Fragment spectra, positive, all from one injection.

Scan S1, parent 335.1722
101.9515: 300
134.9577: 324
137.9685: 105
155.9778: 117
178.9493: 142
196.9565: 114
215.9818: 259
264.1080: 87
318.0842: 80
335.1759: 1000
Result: Best ion formula, uncertain: C19H24N2NaO2+. Another ion of the same compound would help confirm this. Some main peaks are unassigned, so the spectrum may be mixed. RT 1.9 min.

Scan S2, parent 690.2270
253.0852: 33
291.1013: 167 "C19H15O3+"
292.1062: 36
295.0970: 167 "C18H15O4+"
319.0970: 631 "C20H15O4+"
320.1000: 120
337.1076: 1000 "C20H17O5+"
338.1105: 180
Result: [2M+NH4]+ of C20H16O5; best candidate, uncertain: COc1cccc2c1C(=O)c1ccc3c(c1C2=O)C(=O)CC(C)(O)C3. Another ion of the same compound would help confirm this. Confidence 0.58. RT 2.6 min.

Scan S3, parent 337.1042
231.0719: 198
245.0979: 175 "C18H13O+ (loss of C2H4O4)"
247.0724: 248
276.0768: 248
285.0742: 295 "C16H13O5+ (loss of C4H4)"
291.0963: 422
295.0946: 276 "C18H15O4+ (loss of C2H2O)"
303.0847: 325
319.0956: 1000 "C20H15O4+ (loss of H2O)"
337.1075: 349 "precursor"
Result: Tentatively COc1cccc2c1C(=O)c1ccc3c(c1C2=O)C(=O)CC(C)(O)C3 or a related isomer (C20H16O5, [M+H]+). Confidence 0.60. RT 2.7 min.
Candidates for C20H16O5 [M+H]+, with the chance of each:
- COc1cccc2c1C(=O)c1ccc3c(c1C2=O)C(=O)CC(C)(O)C3, p=0.45
- Fujianmycin B, COc1cccc2c1C(=O)c1ccc3c(c1C2=O)C(=O)CC(C)C3O, p=0.04
- other, p=0.51

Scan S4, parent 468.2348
178.0485: 241 "C9H8NO3+"
221.0435: 77 "C11H9O5+"
222.0749: 1000 "C11H12NO4+"
223.0780: 97
227.0682: 142 "C14H11O3+"
255.0639: 255 "C15H11O4+"
283.0594: 362 "C16H11O5+ (loss of C11H23NO)"
344.1120: 287 "C18H18NO6+ (loss of C9H16)"
400.1750: 611 "C22H26NO6+ (loss of C5H8)"
401.1783: 98
Result: Best ion formula, uncertain: C27H34NO6+. Confidence 0.51. RT 3.3 min.

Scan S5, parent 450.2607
119.0850: 376 "C9H11+"
120.0798: 270 "C8H10N+"
133.1014: 247 "C10H13+"
145.1007: 409 "C11H13+"
266.1527: 143 "C18H20NO+ (loss of C10H16O3)"
292.1693: 191 "C20H22NO+ (loss of C8H14O3)"
322.2173: 218 "C22H28NO+ (loss of C6H8O3)"
350.2105: 1000 "C23H28NO2+ (loss of C5H8O2)"
351.2141: 213
432.2523: 261 "C28H34NO3+ (loss of H2O)"
Result: Likely formula C28H35NO4 ([M+H]+, ion C28H36NO4+). Confidence 0.74. RT 3.9 min.
Candidates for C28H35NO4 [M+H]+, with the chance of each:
- 7-deoxy-cytochalasin z7, CC1=CC2C=CCC(C)C(O)C(C)C=CC(=O)OC23C(=O)NC(Cc2ccccc2)C3C1C, p=0.22
- other, p=0.78

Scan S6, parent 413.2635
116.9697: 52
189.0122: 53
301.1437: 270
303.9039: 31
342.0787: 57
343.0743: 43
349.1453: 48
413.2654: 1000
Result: Tentatively Dioctyl Phthalate, CCCCCCCCOC(=O)c1ccccc1C(=O)OCCCCCCCC or a related isomer (C24H38O4, [M+Na]+). RT 5.2 min.

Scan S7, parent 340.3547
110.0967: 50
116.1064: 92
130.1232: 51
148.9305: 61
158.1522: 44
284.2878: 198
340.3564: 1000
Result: Best ion formula, uncertain: C22H46NO+. This scan alone may not settle the call. RT 5.4 min.

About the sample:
Mass spectrometer: Maxis II HD Bruker q-TOF
Run type: standard
Study: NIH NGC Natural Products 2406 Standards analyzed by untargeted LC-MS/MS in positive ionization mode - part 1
